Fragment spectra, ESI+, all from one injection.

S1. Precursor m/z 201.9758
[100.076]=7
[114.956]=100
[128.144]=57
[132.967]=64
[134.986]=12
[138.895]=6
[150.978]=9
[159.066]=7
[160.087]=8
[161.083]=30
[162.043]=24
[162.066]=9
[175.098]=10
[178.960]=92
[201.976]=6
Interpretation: Likely inorganic or metal-containing ion. Estimated probability 0.80. tR 5.8 min.

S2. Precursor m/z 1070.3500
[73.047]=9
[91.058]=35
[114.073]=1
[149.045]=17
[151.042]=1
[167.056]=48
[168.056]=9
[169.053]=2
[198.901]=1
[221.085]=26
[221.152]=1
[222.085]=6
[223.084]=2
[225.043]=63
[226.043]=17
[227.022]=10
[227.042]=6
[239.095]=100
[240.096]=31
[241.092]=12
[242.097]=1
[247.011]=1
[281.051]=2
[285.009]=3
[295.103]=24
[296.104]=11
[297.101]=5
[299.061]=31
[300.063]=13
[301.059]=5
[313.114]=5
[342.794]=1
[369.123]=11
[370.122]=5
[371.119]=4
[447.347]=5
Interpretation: Likely siloxane background ion. Estimated probability 0.95. tR 6.0 min.

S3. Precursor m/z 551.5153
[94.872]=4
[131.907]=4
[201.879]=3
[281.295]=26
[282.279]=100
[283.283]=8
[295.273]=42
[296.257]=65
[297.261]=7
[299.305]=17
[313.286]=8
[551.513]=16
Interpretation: Main product ions: 313.286 C18H37N2O2+, 299.305 C18H39N2O+, 295.273 C18H35N2O+, 282.279 C18H36NO+, 281.295 C18H37N2+. Best ion formula, uncertain: C34H67N2O3+. Estimated probability 0.84. tR 5.9 min.

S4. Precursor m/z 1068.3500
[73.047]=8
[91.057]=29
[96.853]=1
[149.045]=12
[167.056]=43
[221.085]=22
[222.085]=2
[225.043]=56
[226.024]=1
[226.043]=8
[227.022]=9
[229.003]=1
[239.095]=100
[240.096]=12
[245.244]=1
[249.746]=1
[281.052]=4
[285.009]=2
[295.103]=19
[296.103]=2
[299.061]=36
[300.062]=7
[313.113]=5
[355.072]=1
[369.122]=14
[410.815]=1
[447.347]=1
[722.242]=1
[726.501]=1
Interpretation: Likely siloxane background ion. Estimated probability 0.95. tR 5.8 min.

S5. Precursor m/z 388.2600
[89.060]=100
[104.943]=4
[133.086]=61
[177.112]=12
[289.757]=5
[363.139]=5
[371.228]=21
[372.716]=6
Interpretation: Low-mass fragments fit 89.060 C4H9O2+. Commonly read as 89.060 (polyethylene glycol unit), though other structures fit. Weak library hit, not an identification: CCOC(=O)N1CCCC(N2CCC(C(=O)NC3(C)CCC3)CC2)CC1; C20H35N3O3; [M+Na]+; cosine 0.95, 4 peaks. tR 5.7 min.

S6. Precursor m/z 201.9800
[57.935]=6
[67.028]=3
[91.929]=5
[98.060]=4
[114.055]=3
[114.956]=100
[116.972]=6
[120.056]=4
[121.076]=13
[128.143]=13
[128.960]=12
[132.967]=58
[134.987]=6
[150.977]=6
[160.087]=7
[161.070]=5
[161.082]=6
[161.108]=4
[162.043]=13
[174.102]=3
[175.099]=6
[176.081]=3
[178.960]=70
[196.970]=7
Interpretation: Likely inorganic or metal-containing ion. Estimated probability 0.80. tR 6.1 min.

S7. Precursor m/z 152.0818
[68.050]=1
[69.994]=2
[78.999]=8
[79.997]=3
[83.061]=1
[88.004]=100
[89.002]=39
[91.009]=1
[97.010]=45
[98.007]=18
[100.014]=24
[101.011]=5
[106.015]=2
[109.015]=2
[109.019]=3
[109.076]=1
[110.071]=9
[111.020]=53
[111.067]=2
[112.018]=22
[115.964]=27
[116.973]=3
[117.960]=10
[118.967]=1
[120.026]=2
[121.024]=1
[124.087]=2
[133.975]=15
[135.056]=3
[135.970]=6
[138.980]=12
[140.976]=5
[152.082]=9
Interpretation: Best ion formula, uncertain: C7H10N3O+. This spectrum alone may not be enough to confirm it. Much of the strong signal is not assigned to this ion. tR 6.0 min.

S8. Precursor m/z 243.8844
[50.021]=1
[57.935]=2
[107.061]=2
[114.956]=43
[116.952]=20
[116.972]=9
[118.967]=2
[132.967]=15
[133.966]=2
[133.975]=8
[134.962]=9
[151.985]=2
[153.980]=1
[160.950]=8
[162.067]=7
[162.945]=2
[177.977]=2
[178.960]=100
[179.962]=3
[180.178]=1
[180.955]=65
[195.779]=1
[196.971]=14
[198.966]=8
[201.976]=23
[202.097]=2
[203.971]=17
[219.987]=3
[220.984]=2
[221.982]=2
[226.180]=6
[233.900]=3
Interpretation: Likely inorganic or metal-containing ion. Estimated probability 0.80. tR 5.9 min.

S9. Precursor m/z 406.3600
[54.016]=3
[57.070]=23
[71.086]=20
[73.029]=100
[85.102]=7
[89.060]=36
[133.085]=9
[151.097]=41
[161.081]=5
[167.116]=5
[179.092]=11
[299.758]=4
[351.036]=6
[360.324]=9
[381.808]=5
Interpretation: Low-mass fragments fit 89.060 C4H9O2+, 85.102 C6H13+, 73.029 C3H5O2+, 71.086 C5H11+, 57.070 C4H9+. Commonly read as 89.060 (polyethylene glycol unit), though other structures fit. tR 5.6 min.

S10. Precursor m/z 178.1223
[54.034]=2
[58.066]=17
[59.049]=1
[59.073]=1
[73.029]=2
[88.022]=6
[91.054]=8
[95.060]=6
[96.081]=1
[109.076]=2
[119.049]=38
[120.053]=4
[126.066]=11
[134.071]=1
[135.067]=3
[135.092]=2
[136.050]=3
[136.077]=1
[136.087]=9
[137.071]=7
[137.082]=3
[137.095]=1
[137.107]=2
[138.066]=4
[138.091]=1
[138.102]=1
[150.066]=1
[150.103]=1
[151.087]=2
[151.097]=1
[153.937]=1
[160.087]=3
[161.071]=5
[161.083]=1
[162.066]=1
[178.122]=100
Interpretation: Neutral losses: C3H9N to 119.049. Best ion formula, uncertain: C11H16NO+. Estimated probability 0.66. tR 5.6 min.
Structure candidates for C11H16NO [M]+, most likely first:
  (2-formylphenyl)methyl-trimethylazanium, C[N+](C)(C)Cc1ccccc1C=O 8%
  (3-formylphenyl)methyl-trimethylazanium, C[N+](C)(C)Cc1cccc(C=O)c1 6%
  (4-formylphenyl)methyl-trimethylazanium, C[N+](C)(C)Cc1ccc(C=O)cc1 3%
  something else 83%

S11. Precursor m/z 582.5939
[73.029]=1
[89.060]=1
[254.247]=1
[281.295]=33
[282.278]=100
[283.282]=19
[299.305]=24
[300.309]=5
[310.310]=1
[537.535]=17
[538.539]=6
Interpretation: Neutral losses: C2H7N to 537.535. [M+NH4]+ of C36H72N2O2; a weak lead is N-[2-(hexadecanoylamino)ethyl]octadecanamide, CCCCCCCCCCCCCCCCCC(=O)NCCNC(=O)CCCCCCCCCCCCCCC or something close to it. Estimated probability 0.50. tR 5.5 min.
Structure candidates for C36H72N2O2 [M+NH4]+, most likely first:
  N-[2-(hexadecanoylamino)ethyl]octadecanamide, CCCCCCCCCCCCCCCCCC(=O)NCCNC(=O)CCCCCCCCCCCCCCC 50%
  something else 50%

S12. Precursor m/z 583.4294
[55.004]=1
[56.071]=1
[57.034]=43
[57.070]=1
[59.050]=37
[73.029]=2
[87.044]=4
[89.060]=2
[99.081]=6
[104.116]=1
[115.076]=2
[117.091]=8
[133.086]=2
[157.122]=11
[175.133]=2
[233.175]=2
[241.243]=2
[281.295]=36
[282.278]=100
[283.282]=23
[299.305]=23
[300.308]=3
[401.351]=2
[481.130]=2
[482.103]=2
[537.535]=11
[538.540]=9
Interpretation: Low-mass fragments fit 59.050 C3H7O+, 57.034 C3H5O+. tR 5.7 min.

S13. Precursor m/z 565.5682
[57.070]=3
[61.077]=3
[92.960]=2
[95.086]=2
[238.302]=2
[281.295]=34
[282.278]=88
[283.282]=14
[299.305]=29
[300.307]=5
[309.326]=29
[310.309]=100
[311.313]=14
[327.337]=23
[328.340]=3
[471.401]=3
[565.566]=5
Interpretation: Fragments: 309.326 C20H41N2+, 299.305 C18H39N2O+, 282.278 C18H36NO+, 281.295 C18H37N2+. Ion formula C36H73N2O2+; adduct and structure open. Likely class: Fatty Acyls. Estimated probability 1.00. tR 5.7 min.

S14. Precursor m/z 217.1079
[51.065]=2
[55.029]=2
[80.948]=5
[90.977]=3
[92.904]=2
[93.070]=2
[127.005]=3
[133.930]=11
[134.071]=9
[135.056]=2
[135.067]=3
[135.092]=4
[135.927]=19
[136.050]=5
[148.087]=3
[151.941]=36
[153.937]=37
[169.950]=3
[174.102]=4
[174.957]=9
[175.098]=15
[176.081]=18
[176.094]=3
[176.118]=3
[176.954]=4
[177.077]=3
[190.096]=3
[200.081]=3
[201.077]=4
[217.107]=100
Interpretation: Neutral losses: C2H2O to 175.098, HNCO to 174.102. Best ion formula, uncertain: C11H13N4O+. This spectrum alone may not be enough to confirm it. tR 5.6 min.

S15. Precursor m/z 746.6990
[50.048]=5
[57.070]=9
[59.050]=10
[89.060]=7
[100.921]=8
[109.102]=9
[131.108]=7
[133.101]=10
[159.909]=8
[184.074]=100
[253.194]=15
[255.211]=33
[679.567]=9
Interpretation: Low-mass fragments fit 133.101 C10H13+, 131.108 C7H15O2+, 109.102 C8H13+, 89.060 C4H9O2+, 59.050 C3H7O+, 57.070 C4H9+. tR 5.9 min.

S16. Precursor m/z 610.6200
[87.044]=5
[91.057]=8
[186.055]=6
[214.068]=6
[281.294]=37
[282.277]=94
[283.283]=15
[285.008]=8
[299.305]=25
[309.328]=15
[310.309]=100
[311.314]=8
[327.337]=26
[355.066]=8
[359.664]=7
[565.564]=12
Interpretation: Neutral losses: C2H7N to 565.564. Low-mass fragments fit 87.044 C4H7O2+. tR 5.7 min.

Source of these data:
Acquired on: Q Exactive
Study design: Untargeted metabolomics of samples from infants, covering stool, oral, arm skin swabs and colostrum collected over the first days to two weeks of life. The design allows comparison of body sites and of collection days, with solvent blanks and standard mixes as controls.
Run type: blank
Method: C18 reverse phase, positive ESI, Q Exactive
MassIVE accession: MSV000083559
